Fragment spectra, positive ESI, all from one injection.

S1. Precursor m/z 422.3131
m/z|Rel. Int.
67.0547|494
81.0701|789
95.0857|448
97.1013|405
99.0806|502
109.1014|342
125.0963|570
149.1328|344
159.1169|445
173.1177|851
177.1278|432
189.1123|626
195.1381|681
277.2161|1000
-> Fragment formulas: 277.2161 C18H29O2+, 173.1177 C9H17O3+, 81.0701 C6H9+. Probably MG 18:1;O3, C21H40O7, as [M+NH4]+. tR 3.7 min.

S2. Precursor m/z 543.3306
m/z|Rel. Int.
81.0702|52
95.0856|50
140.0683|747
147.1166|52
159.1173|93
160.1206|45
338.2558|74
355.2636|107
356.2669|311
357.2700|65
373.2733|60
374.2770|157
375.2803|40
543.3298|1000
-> The ion is C30H48NaO7+. Another ion of the same compound would help confirm this. tR 3.7 min.

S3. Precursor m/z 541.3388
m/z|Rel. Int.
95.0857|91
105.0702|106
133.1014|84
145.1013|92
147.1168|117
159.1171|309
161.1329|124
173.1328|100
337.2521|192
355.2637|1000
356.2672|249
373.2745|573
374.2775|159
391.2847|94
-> Main product ions: 373.2745 C24H37O3+, 161.1329 C12H17+, 159.1171 C12H15+. Ion C29H49O9+, likely [M+H]+ of C29H48O9; structure open. Much of the strong signal is not assigned to this ion. tR 3.7 min.

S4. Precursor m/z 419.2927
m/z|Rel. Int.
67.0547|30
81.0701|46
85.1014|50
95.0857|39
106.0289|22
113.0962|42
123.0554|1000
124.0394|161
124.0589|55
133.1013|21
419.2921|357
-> Candidate ion formulas, none certain: C24H39N2O4+, score 0.11. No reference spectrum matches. tR 3.7 min.

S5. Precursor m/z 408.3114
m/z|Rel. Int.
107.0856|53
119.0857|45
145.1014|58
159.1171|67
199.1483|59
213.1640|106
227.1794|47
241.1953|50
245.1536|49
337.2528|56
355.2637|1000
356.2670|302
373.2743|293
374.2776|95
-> Precursor loses H2O + NH3 to 373.2743. Peaks explained: 373.2743 C24H37O3+, 355.2637 C24H35O2+. Tentatively 7alpha-hydroxy-3-oxo-5beta-cholan-24-oate, CC(CCC(=O)O)C1CCC2C3C(O)CC4CC(=O)CCC4(C)C3CCC12C or a related isomer (C24H38O4, [M+NH4]+). Class: Steroids and steroid derivatives. tR 3.7 min.
Chance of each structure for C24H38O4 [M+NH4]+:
0.30 Apocholic acid, CC(CCC(=O)O)C1CCC2=C3CCC4CC(O)CCC4(C)C3CC(O)C21C
0.12 7alpha-hydroxy-3-oxo-5beta-cholan-24-oate, CC(CCC(=O)O)C1CCC2C3C(O)CC4CC(=O)CCC4(C)C3CCC12C
0.58 other

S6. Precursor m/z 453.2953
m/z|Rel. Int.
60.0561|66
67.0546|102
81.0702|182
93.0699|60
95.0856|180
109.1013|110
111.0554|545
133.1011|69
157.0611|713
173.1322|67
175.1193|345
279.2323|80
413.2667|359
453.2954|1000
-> Best ion formula, uncertain: C24H41N2O6+. A better scan would help confirm this. tR 3.8 min.

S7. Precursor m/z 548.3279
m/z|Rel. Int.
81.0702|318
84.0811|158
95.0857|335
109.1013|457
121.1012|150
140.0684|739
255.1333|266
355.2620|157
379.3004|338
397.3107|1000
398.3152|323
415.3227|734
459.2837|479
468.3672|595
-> Assigned ions: 468.3672 C27H50NO5+, 415.3227 C24H47O3S+, 355.2620 C24H35O2+, 109.1013 C8H13+, 95.0857 C7H11+, 81.0702 C6H9+. The ion is C27H50NO8S+. Class: Steroids and steroid derivatives. tR 3.8 min.

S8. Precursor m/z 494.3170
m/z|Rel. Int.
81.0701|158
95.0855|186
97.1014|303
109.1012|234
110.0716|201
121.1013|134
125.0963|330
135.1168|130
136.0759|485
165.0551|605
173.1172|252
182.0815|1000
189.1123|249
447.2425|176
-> Fragments with one fitting formula: 109.1012 C8H13+, 97.1014 C7H13+, 95.0855 C7H11+. No confident formula. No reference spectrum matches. tR 3.8 min.

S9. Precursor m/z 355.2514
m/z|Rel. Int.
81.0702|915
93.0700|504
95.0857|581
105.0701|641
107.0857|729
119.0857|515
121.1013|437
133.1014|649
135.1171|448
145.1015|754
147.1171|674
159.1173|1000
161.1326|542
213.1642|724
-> Fragments with one fitting formula: 145.1015 C11H13+, 107.0857 C8H11+, 81.0702 C6H9+. Candidate ion formulas, none certain: C19H36N2O2P+, score 0.39. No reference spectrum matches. tR 3.8 min.

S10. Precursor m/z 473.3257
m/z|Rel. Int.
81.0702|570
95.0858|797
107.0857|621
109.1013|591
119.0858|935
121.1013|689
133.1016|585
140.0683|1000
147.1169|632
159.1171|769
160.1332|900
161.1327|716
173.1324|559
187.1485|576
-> Peaks explained: 159.1171 C12H15+, 119.0858 C9H11+, 95.0858 C7H11+. Best ion formula, uncertain: C29H45O5+. tR 3.8 min.

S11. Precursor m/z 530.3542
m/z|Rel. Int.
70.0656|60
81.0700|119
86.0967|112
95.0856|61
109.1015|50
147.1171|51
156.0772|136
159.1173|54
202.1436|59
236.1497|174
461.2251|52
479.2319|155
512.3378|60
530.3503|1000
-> Fragments with one fitting formula: 95.0856 C7H11+, 86.0967 C5H12N+, 81.0700 C6H9+. Commonly read as 86.0967 (leucine or isoleucine immonium), though other structures fit. No confident formula. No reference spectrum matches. tR 3.8 min.

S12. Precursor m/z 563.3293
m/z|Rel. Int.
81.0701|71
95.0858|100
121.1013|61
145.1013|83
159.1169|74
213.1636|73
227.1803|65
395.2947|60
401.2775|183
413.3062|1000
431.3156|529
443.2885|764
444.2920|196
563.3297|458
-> Precursor loses C6H10O5 to 401.2775. Fragments with one fitting formula: 159.1169 C12H15+, 145.1013 C11H13+, 95.0858 C7H11+. No confident formula. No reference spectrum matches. tR 3.8 min.

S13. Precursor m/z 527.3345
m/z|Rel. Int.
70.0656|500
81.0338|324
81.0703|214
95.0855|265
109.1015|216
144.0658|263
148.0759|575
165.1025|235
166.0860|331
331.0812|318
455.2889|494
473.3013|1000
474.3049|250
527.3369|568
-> Precursor loses 3 H2O to 473.3013. Fragments with one fitting formula: 95.0855 C7H11+, 81.0338 C5H5O+, 70.0656 C4H8N+. Commonly read as 70.0656 (proline immonium), though other structures fit. Candidate ion formulas, none certain: C27H47N2O8+, score 0.09. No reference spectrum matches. tR 3.8 min.

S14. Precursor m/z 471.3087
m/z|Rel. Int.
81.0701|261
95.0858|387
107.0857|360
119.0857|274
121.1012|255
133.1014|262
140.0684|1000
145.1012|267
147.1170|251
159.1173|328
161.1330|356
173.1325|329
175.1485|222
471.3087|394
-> Peaks explained: 173.1325 C13H17+, 161.1330 C12H17+, 107.0857 C8H11+, 95.0858 C7H11+. The ion is C29H43O5+. tR 3.8 min.

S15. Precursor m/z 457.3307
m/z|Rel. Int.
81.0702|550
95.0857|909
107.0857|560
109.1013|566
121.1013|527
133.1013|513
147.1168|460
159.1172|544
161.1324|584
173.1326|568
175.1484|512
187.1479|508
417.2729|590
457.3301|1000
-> Fragments with one fitting formula: 173.1326 C13H17+, 161.1324 C12H17+, 95.0857 C7H11+. No confident formula. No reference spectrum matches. tR 3.9 min.

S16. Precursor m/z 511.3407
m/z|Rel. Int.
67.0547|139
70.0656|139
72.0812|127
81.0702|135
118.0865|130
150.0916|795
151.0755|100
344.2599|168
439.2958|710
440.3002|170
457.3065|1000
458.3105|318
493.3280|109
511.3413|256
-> Best ion formula, uncertain: C27H47N2O7+. A better scan would help confirm this. tR 3.9 min.

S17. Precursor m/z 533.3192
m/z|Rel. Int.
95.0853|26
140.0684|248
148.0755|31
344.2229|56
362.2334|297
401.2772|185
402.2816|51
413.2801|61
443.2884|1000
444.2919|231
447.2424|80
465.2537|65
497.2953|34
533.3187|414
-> Precursor loses C5H8O4 to 401.2772. Best ion formula, uncertain: C27H46N2NaO7+. Another ion of the same compound would help confirm this. tR 3.9 min.

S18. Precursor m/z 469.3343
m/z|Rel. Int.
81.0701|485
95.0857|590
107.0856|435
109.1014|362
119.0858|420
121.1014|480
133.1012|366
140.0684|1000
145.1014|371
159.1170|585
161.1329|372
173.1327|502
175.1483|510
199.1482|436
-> Fragments with one fitting formula: 173.1327 C13H17+, 159.1170 C12H15+, 95.0857 C7H11+. No confident formula. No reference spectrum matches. tR 3.9 min.

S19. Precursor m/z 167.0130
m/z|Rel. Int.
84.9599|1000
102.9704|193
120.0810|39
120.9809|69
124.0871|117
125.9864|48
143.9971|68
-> Likely calcium adduct ion: CaC5H7N2O2+. tR 3.9 min.

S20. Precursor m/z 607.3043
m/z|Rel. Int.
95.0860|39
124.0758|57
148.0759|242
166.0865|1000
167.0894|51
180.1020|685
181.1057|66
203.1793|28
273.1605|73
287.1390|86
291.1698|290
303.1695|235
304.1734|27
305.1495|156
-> Candidate ion formulas, none certain: C31H47N2O8S+, score 0.10. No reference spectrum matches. tR 3.9 min.

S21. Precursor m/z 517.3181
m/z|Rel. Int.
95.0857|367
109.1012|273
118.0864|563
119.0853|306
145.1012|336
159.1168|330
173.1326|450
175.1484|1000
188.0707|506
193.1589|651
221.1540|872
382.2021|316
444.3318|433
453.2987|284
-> Fragments with one fitting formula: 173.1326 C13H17+, 118.0864 C5H12NO2+, 95.0857 C7H11+. Candidate ion formulas, none certain: C31H41N4O3+, score 0.26. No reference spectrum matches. tR 3.9 min.

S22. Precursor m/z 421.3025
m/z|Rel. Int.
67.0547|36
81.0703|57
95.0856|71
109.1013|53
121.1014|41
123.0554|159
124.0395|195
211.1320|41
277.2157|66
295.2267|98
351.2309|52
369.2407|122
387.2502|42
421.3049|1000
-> Ion C22H42N2NaO4+, likely [M+Na]+ of C22H42N2O4; structure open. Another ion of the same compound would help confirm this. tR 3.9 min.

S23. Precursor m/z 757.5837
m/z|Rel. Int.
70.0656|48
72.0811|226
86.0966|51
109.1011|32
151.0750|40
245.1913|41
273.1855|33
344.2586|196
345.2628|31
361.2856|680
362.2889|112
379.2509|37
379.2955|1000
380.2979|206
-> Best ion formula, uncertain: C44H77N4O6+. tR 4.0 min.

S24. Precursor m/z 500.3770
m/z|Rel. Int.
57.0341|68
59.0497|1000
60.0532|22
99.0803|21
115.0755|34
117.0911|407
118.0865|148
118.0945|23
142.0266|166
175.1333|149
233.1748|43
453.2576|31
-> [M+NH4]+ of C24H50O9, probably PPG (8), CC(O)COC(C)COC(C)COC(C)COC(C)COC(C)COC(C)COC(C)CO. Class: Organooxygen compounds. tR 4.0 min.
Chance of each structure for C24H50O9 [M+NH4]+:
0.70 PPG (8), CC(O)COC(C)COC(C)COC(C)COC(C)COC(C)COC(C)COC(C)CO
0.06 CC(O)COC(C)COC(C)COC(C)COCC(C)OCC(C)OCC(C)OCC(C)O
0.24 other

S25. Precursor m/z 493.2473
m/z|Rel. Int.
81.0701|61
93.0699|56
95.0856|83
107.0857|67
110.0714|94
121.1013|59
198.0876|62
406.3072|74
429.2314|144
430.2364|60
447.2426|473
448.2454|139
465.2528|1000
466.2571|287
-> Precursor loses CO to 465.2528, CH2O2 to 447.2426, CH2O2 + H2O to 429.2314. Fragments with one fitting formula: 107.0857 C8H11+, 95.0856 C7H11+, 81.0701 C6H9+. Candidate ion formulas, none certain: C24H37N4O5S+, score 0.14. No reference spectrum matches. tR 4.0 min.

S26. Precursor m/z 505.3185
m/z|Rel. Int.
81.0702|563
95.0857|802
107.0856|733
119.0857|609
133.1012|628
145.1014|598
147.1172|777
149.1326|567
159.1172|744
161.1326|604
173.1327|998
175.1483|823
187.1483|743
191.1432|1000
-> Assigned ions: 191.1432 C13H19O+, 175.1483 C13H19+, 173.1327 C13H17+. Ion C29H45O7+, likely [M+H]+ of C29H44O7; structure open. tR 4.0 min.

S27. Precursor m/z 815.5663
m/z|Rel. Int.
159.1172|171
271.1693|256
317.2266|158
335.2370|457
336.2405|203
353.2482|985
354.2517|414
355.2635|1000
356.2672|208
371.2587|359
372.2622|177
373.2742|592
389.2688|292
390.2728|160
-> Fragments with one fitting formula: 159.1172 C12H15+. No confident formula. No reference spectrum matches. tR 4.0 min.

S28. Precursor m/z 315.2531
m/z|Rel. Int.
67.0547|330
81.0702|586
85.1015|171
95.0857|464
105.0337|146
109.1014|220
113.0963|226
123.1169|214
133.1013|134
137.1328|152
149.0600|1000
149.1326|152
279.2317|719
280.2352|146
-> Precursor loses 2 H2O to 279.2317. Assigned ions: 279.2317 C18H31O2+, 95.0857 C7H11+, 81.0702 C6H9+, 67.0547 C5H7+. The ion is C18H35O4+. Class: Fatty Acyls. tR 4.0 min.

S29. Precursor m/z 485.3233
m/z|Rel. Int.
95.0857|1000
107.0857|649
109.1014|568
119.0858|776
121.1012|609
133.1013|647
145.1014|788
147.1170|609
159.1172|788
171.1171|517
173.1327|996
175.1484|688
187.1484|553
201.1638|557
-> Main product ions: 173.1327 C13H17+, 159.1172 C12H15+, 145.1014 C11H13+, 95.0857 C7H11+. Ion C30H45O5+, likely [M+H]+ of C30H44O5; structure open. tR 4.0 min.

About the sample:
Organism or sample type: Mus musculus
Acquired on: Q Exactive
Preparation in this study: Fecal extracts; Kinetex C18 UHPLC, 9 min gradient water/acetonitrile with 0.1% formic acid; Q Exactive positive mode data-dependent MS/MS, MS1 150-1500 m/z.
Material: feces
Strain: C57BL/6N
Method: C18 UHPLC, Q Exactive, positive mode
Project: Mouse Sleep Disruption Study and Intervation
Keywords: Sleep Disruption
